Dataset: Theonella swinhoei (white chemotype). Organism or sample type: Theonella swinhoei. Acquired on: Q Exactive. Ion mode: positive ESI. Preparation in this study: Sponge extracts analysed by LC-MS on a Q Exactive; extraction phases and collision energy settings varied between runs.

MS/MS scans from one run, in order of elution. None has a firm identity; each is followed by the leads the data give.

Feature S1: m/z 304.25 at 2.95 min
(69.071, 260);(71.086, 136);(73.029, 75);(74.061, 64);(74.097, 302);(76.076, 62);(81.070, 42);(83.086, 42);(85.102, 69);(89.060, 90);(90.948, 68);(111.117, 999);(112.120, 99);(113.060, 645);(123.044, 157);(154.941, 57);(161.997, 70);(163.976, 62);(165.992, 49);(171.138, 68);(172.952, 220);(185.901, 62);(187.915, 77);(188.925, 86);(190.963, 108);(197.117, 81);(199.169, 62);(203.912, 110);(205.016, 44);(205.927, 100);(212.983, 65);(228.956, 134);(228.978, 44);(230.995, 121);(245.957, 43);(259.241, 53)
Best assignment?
Small ions: 111.117 C8H15+, 89.060 C4H9O2+, 85.102 C6H13+, 76.076 C3H10NO+, 74.097 C4H12N+, 74.061 C3H8NO+, 73.029 C3H5O2+, 71.086 C5H11+, 69.071 C5H9+. Formula: undetermined. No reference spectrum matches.

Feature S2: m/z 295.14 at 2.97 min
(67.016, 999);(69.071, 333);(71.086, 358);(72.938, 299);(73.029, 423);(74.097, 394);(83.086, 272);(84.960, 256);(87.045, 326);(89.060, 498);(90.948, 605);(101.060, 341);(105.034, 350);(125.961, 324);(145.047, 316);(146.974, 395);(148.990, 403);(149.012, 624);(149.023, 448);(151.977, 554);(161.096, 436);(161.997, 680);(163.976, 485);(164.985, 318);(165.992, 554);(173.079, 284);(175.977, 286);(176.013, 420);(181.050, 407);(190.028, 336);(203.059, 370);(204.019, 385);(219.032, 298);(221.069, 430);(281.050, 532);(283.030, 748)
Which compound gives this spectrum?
Small ions: 101.060 C5H9O2+, 89.060 C4H9O2+, 87.045 C4H7O2+, 83.086 C6H11+, 74.097 C4H12N+, 73.029 C3H5O2+, 71.086 C5H11+, 69.071 C5H9+. Formula: undetermined. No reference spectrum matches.

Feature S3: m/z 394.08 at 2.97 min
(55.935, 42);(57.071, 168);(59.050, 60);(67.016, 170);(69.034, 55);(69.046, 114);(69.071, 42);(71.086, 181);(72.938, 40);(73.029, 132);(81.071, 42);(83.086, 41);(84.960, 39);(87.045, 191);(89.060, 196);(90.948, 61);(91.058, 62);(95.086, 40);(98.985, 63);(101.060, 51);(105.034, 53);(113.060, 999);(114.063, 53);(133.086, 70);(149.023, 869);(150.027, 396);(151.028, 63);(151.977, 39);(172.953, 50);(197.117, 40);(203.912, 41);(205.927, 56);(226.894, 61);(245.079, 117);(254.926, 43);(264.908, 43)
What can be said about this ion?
Small ions: 113.060 C6H9O2+, 101.060 C5H9O2+, 89.060 C4H9O2+, 87.045 C4H7O2+, 73.029 C3H5O2+, 71.086 C5H11+, 69.046 C3H5N2+, 69.034 C4H5O+, 59.050 C3H7O+, 57.071 C4H9+. Formula: undetermined. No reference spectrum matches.
